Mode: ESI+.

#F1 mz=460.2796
417.2378 100 C19H39NaO6P+
176.9924 25 C3H7NaO5P+
460.2824 17 precursor
399.2273 10 C19H37NaO5P+
145.9980 4 C2H6NNaO3P+
195.0031 3
120.9666 3
What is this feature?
A weak lead: LPE O-16:1, C21H44NO6P, [M+Na]+. Observed at 365 s.

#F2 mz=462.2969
308.2949 100 C20H38NO+
290.2844 65 C20H36N+
462.2978 65 precursor
444.2872 53 C23H43NO5P+
81.0705 22 C6H9+
95.0859 19 C7H11+
109.1014 13 C8H13+
93.0704 11 C7H9+
121.1015 11
135.1168 10 C10H15+
444.3437 10
98.9847 8 H4O4P+
164.1443 7 C11H18N+
107.0859 7 C8H11+
Annotation?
Probably LPE O-18:3, C23H44NO6P, as [M+H]+. Observed at 357 s.

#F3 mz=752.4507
308.0911 100 C10H18N3O6S+
179.0486 75
165.0911 45 C10H13O2+
162.0220 42 C5H8NO3S+
76.0222 22 C2H6NS+
233.0592 22
144.0114 7 C5H6NO2S+
427.3572 7 C29H47O2+
116.0168 6 C4H6NOS+
130.0499 5 C5H8NO3+
245.0590 3
215.0482 3
Identity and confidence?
C39H66N3O9S+; most likely C39H65N3O9S as [M+H]+. No structure assigned. Observed at 358 s.

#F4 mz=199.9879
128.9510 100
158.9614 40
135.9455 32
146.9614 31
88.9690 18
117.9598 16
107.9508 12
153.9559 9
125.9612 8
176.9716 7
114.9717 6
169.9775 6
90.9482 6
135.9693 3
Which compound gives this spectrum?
Likely inorganic or metal-containing ion. Observed at 363 s.

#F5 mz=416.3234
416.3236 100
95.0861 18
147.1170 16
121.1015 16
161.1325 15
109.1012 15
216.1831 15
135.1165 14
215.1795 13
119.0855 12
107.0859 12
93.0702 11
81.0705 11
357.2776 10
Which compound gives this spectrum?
The ion is C27H43O3+. The selected precursor is its M+1 isotope peak. Observed at 358 s.

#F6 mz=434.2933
299.2583 100 C18H35O3+
416.3256 39
434.2938 38 precursor
134.0273 34 C4H8NO2S+
210.0796 28 C7H16NO4S+
179.0375 27 C6H11O4S+
174.0580 19 C7H12NO2S+
95.0862 13 C7H11+
81.0705 12 C6H9+
102.0556 9 C4H8NO2+
398.3139 9
109.1014 8 C8H13+
216.1833 7
161.1323 7 C12H17+
What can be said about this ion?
Best ion formula, uncertain: C22H44NO5S+. Observed at 358 s.

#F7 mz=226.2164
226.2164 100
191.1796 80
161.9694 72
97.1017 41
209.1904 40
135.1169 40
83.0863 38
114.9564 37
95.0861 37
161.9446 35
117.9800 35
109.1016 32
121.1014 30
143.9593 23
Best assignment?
The ion is C14H28NO+. A better scan would help confirm this. Observed at 366 s.

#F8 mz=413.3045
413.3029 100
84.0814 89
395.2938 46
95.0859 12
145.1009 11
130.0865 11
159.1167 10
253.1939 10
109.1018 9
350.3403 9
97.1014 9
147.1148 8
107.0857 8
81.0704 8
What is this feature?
Neutral losses: H2O to 395.2938. Fragments with one fitting formula: 159.1167 C12H15+, 145.1009 C11H13+, 130.0865 C6H12NO2+, 109.1018 C8H13+, 107.0857 C8H11+, 97.1014 C7H13+, 95.0859 C7H11+, 84.0814 C5H10N+, 81.0704 C6H9+. Often a marker: 84.0814 (lysine or pipecolate immonium); isomers are possible. No confident formula. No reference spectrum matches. Observed at 365 s.

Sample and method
Source: Mus musculus
Instrument: Q Exactive
Preparation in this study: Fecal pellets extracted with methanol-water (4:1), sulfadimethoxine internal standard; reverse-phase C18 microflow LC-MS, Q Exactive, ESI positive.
Health: healthy
Extract: methanol-water (4:1)
Treatment: normal diet (control)
Time: day 68
Method: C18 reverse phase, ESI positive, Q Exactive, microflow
Material: feces
Dataset: 09182020 Mouse diet study microflow
